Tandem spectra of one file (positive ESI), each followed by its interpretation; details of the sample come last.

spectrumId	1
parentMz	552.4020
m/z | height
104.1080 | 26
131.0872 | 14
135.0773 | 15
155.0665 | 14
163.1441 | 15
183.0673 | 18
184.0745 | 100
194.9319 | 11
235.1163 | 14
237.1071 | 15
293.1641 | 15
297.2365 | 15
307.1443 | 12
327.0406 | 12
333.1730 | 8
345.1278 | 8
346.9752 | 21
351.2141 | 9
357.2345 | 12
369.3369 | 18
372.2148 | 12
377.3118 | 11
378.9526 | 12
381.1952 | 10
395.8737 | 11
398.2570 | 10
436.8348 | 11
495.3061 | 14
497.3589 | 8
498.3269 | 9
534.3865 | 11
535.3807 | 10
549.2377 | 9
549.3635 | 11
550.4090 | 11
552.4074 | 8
Best ion formula, uncertain: C28H59NO7P+. tR 447 s.

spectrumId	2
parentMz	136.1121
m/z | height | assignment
47.0742 | 11 | 
93.0670 | 8 | 
94.0642 | 7 | C6H8N+ loss of C3H6
104.0481 | 8 | 
105.0574 | 17 | 
106.0643 | 43 | C7H8N+ loss of C2H6
107.0702 | 8 | 
108.0775 | 5 | 
118.0620 | 6 | 
119.0888 | 9 | 
120.0800 | 48 | C8H10N+ loss of CH4
121.0882 | 100 | 
121.1369 | 3 | 
122.0930 | 19 | 
123.0346 | 4 | 
124.0765 | 11 | 
132.0848 | 10 | 
134.0910 | 11 | 
136.1115 | 33 | C9H14N+ precursor
Best ion formula, uncertain: C9H14N+. This scan alone may not settle the call. Estimated probability 0.87. tR 458 s.

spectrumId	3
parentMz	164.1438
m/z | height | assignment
104.0482 | 8 | 
105.0596 | 14 | 
110.0688 | 7 | 
110.9160 | 9 | 
115.0601 | 9 | 
116.0635 | 10 | 
118.0531 | 6 | 
118.9652 | 7 | 
119.0759 | 12 | 
120.0817 | 21 | C8H10N+ loss of C3H8
120.8656 | 3 | 
121.0846 | 8 | 
123.0701 | 10 | 
123.9681 | 5 | 
131.0747 | 8 | 
133.0795 | 9 | 
134.0982 | 43 | C9H12N+ loss of C2H6
135.1035 | 100 | 
136.1029 | 7 | 
146.0928 | 6 | 
147.1028 | 5 | 
148.1098 | 11 | 
149.1210 | 33 | 
150.1232 | 9 | 
164.1444 | 34 | C11H18N+ precursor
Likely formula C11H17N ([M+H]+, ion C11H18N+). This scan alone may not settle the call. Estimated probability 0.91. tR 545 s.

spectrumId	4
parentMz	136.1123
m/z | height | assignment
91.0504 | 12 | 
92.0463 | 12 | 
94.0645 | 12 | C6H8N+ loss of C3H6
95.0860 | 13 | C7H11+ loss of C2H3N
103.0496 | 8 | 
106.0654 | 24 | C7H8N+ loss of C2H6
107.0886 | 10 | 
108.0836 | 11 | 
117.0645 | 8 | 
118.0669 | 14 | 
119.9154 | 10 | 
120.0814 | 31 | C8H10N+ loss of CH4
121.0601 | 11 | 
121.0881 | 100 | 
122.0902 | 24 | 
134.0973 | 25 | 
136.1125 | 30 | C9H14N+ precursor
Best ion formula, uncertain: C9H14N+. This scan alone may not settle the call. Estimated probability 0.89. tR 492 s.

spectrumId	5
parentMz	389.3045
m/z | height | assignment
97.0641 | 13 | C6H9O+
105.0664 | 10 | 
107.0846 | 21 | C8H11+
109.0625 | 9 | 
119.0888 | 10 | 
121.1050 | 9 | 
123.0819 | 18 | C8H11O+
133.1056 | 12 | 
135.0771 | 9 | 
135.1213 | 10 | 
137.0925 | 11 | 
145.0471 | 11 | 
145.1038 | 12 | 
147.1289 | 17 | 
149.0300 | 18 | 
149.0907 | 11 | 
149.1345 | 9 | 
151.1120 | 12 | C10H15O+
151.1487 | 13 | C11H19+
177.1247 | 10 | 
179.1445 | 100 | C12H19O+
180.1527 | 10 | 
181.1605 | 11 | C12H21O+
187.1505 | 11 | 
191.1438 | 9 | C13H19O+
193.1520 | 12 | 
208.1727 | 12 | 
220.1769 | 11 | 
249.1495 | 10 | C15H21O3+
250.1840 | 13 | 
275.1943 | 11 | 
295.1985 | 15 | 
315.2329 | 12 | C21H31O2+ loss of C4H10O
316.2301 | 10 | 
333.2446 | 18 | C21H33O3+ loss of C4H8
389.3070 | 15 | C25H41O3+ precursor
Best ion formula, uncertain: C25H41O3+. Estimated probability 0.58. tR 500 s.

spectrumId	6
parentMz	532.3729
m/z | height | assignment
104.1065 | 22 | C5H14NO+
123.0434 | 9 | 
128.9563 | 13 | 
146.9816 | 8 | C2H5NaO4P+
158.9692 | 9 | 
204.0015 | 8 | 
209.0838 | 11 | 
219.1827 | 10 | 
240.0272 | 9 | 
249.0740 | 8 | 
249.1902 | 11 | 
264.2034 | 8 | 
265.1100 | 8 | 
277.1487 | 11 | 
332.1130 | 7 | 
335.2212 | 9 | 
347.2532 | 7 | 
361.1709 | 11 | C15H31NaO6P+
370.9909 | 9 | 
372.8638 | 8 | 
379.2354 | 8 | 
391.1953 | 8 | 
401.8393 | 7 | 
413.0549 | 11 | 
429.2684 | 8 | 
435.3220 | 10 | C23H48O5P+ loss of C3H8NNaO
445.2689 | 9 | C21H43NaO6P+ loss of C5H13N
463.3811 | 8 | 
473.3004 | 100 | C23H47NaO6P+ loss of C3H9N
474.2928 | 21 | C22H46NNaO6P+ loss of C4H10
476.7784 | 8 | 
481.2778 | 12 | 
493.3591 | 9 | 
515.3969 | 9 | 
516.3281 | 8 | 
532.3782 | 17 | C26H56NNaO6P+ precursor
Best ion formula, uncertain: C26H56NNaO6P+. Estimated probability 0.76. tR 419 s.

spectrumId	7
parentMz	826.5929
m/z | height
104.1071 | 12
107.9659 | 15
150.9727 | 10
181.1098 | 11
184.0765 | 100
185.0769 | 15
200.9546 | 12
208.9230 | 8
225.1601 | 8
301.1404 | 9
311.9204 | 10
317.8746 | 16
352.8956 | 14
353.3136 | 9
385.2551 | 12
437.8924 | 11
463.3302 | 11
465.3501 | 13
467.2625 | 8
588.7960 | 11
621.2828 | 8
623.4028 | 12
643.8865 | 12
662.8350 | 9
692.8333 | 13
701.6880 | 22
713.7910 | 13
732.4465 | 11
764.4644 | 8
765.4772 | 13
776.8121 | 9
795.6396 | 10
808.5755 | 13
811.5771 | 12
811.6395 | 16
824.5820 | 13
Probably PC 38:4;O, C46H84NO9P, as [M+H]+. tR 527 s.

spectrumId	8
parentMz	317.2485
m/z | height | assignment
91.0533 | 24 | C7H7+
93.0673 | 22 | 
99.0821 | 14 | C6H11O+
105.0705 | 57 | C8H9+
107.0847 | 40 | C8H11+
109.0994 | 30 | C8H13+
117.0709 | 29 | C9H9+
119.0852 | 80 | C9H11+
121.1032 | 61 | 
122.1046 | 22 | 
123.1175 | 30 | C9H15+
131.0863 | 48 | C10H11+
133.1011 | 100 | C10H13+
135.1164 | 38 | C10H15+
142.0768 | 15 | 
143.0844 | 19 | C11H11+
145.1004 | 34 | C11H13+
147.1157 | 57 | C11H15+
149.1333 | 18 | C11H17+
159.0793 | 17 | C11H11O+
159.1159 | 37 | C12H15+
160.1253 | 15 | 
161.0966 | 18 | C11H13O+
161.1320 | 53 | C12H17+
162.1387 | 33 | 
163.1464 | 14 | C12H19+
173.1324 | 18 | C13H17+
175.1102 | 24 | C12H15O+
175.1509 | 23 | 
183.1165 | 29 | 
185.1345 | 20 | C14H17+
187.1114 | 29 | C13H15O+
189.1346 | 20 | 
201.1273 | 30 | C14H17O+
243.2116 | 16 | C18H27+ loss of C3H6O2
257.1854 | 16 | 
Best ion formula, uncertain: C21H33O2+. Estimated probability 0.80. tR 507 s.

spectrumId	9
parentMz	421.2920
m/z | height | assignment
117.0690 | 8 | C9H9+
118.0573 | 13 | 
125.0050 | 9 | 
128.0675 | 11 | 
133.1047 | 9 | 
139.0828 | 12 | 
151.1513 | 9 | 
164.0784 | 8 | 
165.0293 | 12 | 
173.1300 | 11 | 
177.1596 | 9 | 
179.1093 | 9 | 
179.1439 | 10 | C12H19O+
184.0716 | 10 | 
189.1214 | 9 | 
204.1097 | 8 | 
216.0007 | 11 | 
224.9033 | 12 | 
254.9759 | 8 | 
259.1622 | 10 | 
279.1637 | 13 | 
280.9522 | 10 | 
291.1573 | 9 | C17H23O4+
295.1645 | 8 | 
313.0989 | 9 | 
356.2299 | 11 | 
359.3166 | 8 | 
361.2809 | 9 | 
365.2028 | 9 | 
379.1699 | 10 | 
385.2701 | 9 | C25H37O3+ loss of 2 H2O
401.3067 | 9 | 
403.2804 | 100 | C25H39O4+ loss of H2O
404.2952 | 43 | 
406.8161 | 9 | 
419.3047 | 10 | 
Best ion formula, uncertain: C25H41O5+. This scan alone may not settle the call. Estimated probability 0.73. tR 441 s.

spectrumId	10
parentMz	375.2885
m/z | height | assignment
97.0996 | 17 | C7H13+
107.0890 | 18 | 
109.0627 | 15 | 
123.0795 | 31 | C8H11O+
123.1143 | 17 | 
124.9651 | 7 | 
127.1100 | 9 | C8H15O+
131.0905 | 14 | 
135.0822 | 14 | C9H11O+
149.0230 | 14 | C8H5O3+
157.1032 | 14 | 
163.1114 | 12 | C11H15O+
165.1281 | 14 | C11H17O+
177.1281 | 12 | C12H17O+
179.1436 | 100 | C12H19O+
180.1417 | 10 | 
182.9062 | 17 | 
199.1505 | 8 | 
204.1497 | 18 | 
211.1440 | 12 | 
231.9145 | 10 | 
255.2114 | 12 | C19H27+
265.0847 | 8 | 
276.8869 | 16 | 
279.1940 | 12 | C17H27O3+ loss of C7H12
282.2851 | 13 | 
294.8914 | 8 | 
319.2282 | 12 | C20H31O3+ loss of C4H8
320.1961 | 13 | 
320.2372 | 12 | 
347.9590 | 12 | 
355.3557 | 12 | 
372.1426 | 15 | 
375.2839 | 25 | 
Best ion formula, uncertain: C24H39O3+. Estimated probability 0.59. tR 444 s.
Chance of each structure for C24H38O3 [M+H]+: 0.18 CC1(C)C2CCC1(C)C1OC(OC3CC4C5CCC(C)(C4O3)C5(C)C)CC21; 0.82 something else

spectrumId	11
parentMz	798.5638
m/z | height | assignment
99.0800 | 4 | C6H11O+
104.1051 | 8 | C5H14NO+
124.9955 | 3 | 
137.0919 | 4 | 
158.9661 | 3 | 
161.1288 | 4 | 
166.0644 | 4 | 
173.1422 | 3 | 
184.0730 | 100 | C5H15NO4P+
185.0796 | 10 | C9H13O4+
187.1470 | 4 | 
193.0766 | 4 | 
197.1268 | 4 | 
201.1568 | 5 | 
223.1552 | 5 | C10H23O5+
225.1441 | 4 | 
258.1976 | 4 | 
267.2077 | 3 | 
270.1717 | 3 | 
285.2186 | 3 | 
286.2340 | 4 | 
309.1834 | 4 | 
315.1680 | 4 | 
331.2506 | 6 | 
333.2298 | 4 | 
339.2620 | 3 | 
369.2398 | 4 | 
493.2684 | 4 | 
519.2924 | 4 | 
616.4379 | 4 | 
632.4152 | 4 | 
780.5511 | 5 | C44H79NO8P+ loss of H2O
781.5577 | 7 | 
782.5309 | 4 | C43H77NO9P+ loss of CH4
782.5697 | 4 | 
798.5728 | 9 | C44H81NO9P+ precursor
Probably PC 36:4;O, C44H80NO9P, as [M+H]+. Estimated probability 0.74. tR 508 s.

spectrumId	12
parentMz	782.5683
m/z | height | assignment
125.0007 | 3 | 
158.9695 | 3 | 
161.1247 | 4 | 
184.0758 | 100 | C12H10NO+
185.0731 | 10 | 
216.9294 | 4 | 
226.9407 | 4 | 
268.9414 | 3 | 
294.9358 | 3 | 
306.9078 | 4 | 
308.9472 | 3 | 
350.0930 | 3 | 
374.8964 | 2 | 
395.3123 | 3 | 
404.9178 | 5 | 
409.2504 | 2 | 
423.9461 | 3 | 
427.2512 | 3 | 
437.8844 | 3 | 
440.2405 | 3 | 
442.8877 | 4 | 
449.2091 | 3 | 
454.1832 | 3 | 
534.8430 | 3 | 
571.4260 | 3 | 
686.7446 | 3 | 
714.4990 | 3 | 
764.5088 | 4 | 
764.5634 | 14 | C44H79NO7P+ loss of H2O
765.5529 | 10 | 
766.5457 | 3 | 
766.5917 | 4 | 
767.5275 | 3 | 
767.5771 | 3 | 
780.5446 | 3 | 
782.5682 | 7 | C44H81NO8P+ precursor
Likely formula C44H80NO8P ([M+H]+, ion C44H81NO8P+). Estimated probability 0.90. tR 548 s.

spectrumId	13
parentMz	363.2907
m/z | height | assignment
97.0993 | 13 | C7H13+
102.9506 | 9 | 
104.9696 | 11 | 
109.0665 | 12 | C7H9O+
109.1030 | 10 | C8H13+
110.0748 | 11 | 
110.1019 | 11 | 
115.0769 | 9 | C6H11O2+
123.0810 | 72 | C8H11O+
135.1140 | 9 | 
139.1130 | 14 | C9H15O+
140.9665 | 17 | 
158.9651 | 11 | 
160.1330 | 11 | 
163.1439 | 11 | 
165.1224 | 9 | 
167.0717 | 7 | C9H11O3+
173.1375 | 11 | 
175.1123 | 7 | C12H15O+
179.1036 | 12 | 
179.1424 | 100 | C12H19O+
180.1484 | 23 | 
193.1601 | 7 | C13H21O+
229.2001 | 10 | 
230.0535 | 7 | 
230.1532 | 9 | 
233.1944 | 11 | 
240.9158 | 8 | 
247.2147 | 9 | 
259.8702 | 14 | 
289.2616 | 10 | 
305.2113 | 10 | C19H29O3+ loss of C4H10
307.2346 | 11 | 
333.2634 | 14 | 
361.2499 | 11 | 
363.2928 | 23 | C23H39O3+ precursor
Best ion formula, uncertain: C23H39O3+. This scan alone may not settle the call. Estimated probability 0.75. tR 541 s.

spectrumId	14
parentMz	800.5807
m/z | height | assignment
104.1030 | 14 | 
158.9644 | 14 | 
181.0723 | 9 | C6H13O6+
184.0757 | 100 | C12H10NO+
185.0737 | 12 | 
223.0330 | 12 | 
226.9513 | 12 | 
242.9469 | 11 | 
243.9530 | 10 | 
294.9355 | 8 | 
299.1647 | 10 | 
336.9399 | 10 | 
353.8787 | 11 | 
363.2810 | 15 | 
391.1367 | 10 | 
392.9256 | 17 | 
398.8692 | 10 | 
409.0287 | 13 | 
429.2689 | 10 | 
445.3786 | 13 | C26H54O3P+
455.8766 | 9 | 
473.9109 | 13 | 
500.4577 | 12 | 
506.8534 | 9 | 
509.2533 | 10 | 
573.8304 | 11 | 
580.4666 | 8 | C31H67NO6P+
584.3905 | 12 | C28H59NO9P+
600.8184 | 14 | 
623.7656 | 8 | 
652.7847 | 9 | 
665.2607 | 13 | 
767.7474 | 9 | 
782.5634 | 9 | C44H81NO8P+ loss of H2O
783.5619 | 13 | C44H80O9P+ loss of NH3
798.5802 | 17 | 
Tentatively the lipid PC 36:3;O (C44H82NO9P, [M+H]+). Estimated probability 0.54. tR 528 s.

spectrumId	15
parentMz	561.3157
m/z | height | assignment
97.0642 | 14 | 
132.1009 | 13 | 
161.0967 | 13 | C11H13O+
175.1468 | 18 | 
179.1784 | 12 | 
195.0033 | 100 | 
196.0087 | 17 | 
197.0047 | 12 | 
220.9378 | 15 | 
239.0848 | 14 | 
255.1124 | 12 | 
261.0558 | 16 | 
267.9367 | 12 | 
269.1597 | 11 | 
277.1654 | 16 | C13H25O6+
288.9169 | 12 | 
294.8567 | 15 | 
296.1978 | 12 | 
345.2721 | 13 | 
345.9084 | 10 | 
363.2808 | 11 | 
367.3162 | 29 | 
369.3446 | 12 | 
407.1870 | 18 | C18H32O8P+
420.7962 | 12 | 
425.4507 | 11 | 
433.2402 | 11 | 
453.8475 | 13 | 
457.3392 | 13 | 
469.2690 | 17 | 
472.3435 | 11 | 
476.3789 | 13 | 
490.8473 | 15 | 
524.2952 | 15 | 
535.1552 | 13 | 
561.3134 | 21 | C26H51NaO9P+ precursor
Best ion formula, uncertain: C26H51NaO9P+. tR 442 s.

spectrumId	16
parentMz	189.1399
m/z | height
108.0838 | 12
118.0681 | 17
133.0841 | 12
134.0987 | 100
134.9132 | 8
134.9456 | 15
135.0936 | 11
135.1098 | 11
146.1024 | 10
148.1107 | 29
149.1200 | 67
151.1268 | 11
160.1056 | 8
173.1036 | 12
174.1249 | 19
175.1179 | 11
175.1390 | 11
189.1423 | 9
Best ion formula, uncertain: C12H17N2+. This scan alone may not settle the call. Much of the strong signal is not assigned to this ion. tR 557 s.

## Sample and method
Organism: Acropora yongei
Acquired on: maXis
This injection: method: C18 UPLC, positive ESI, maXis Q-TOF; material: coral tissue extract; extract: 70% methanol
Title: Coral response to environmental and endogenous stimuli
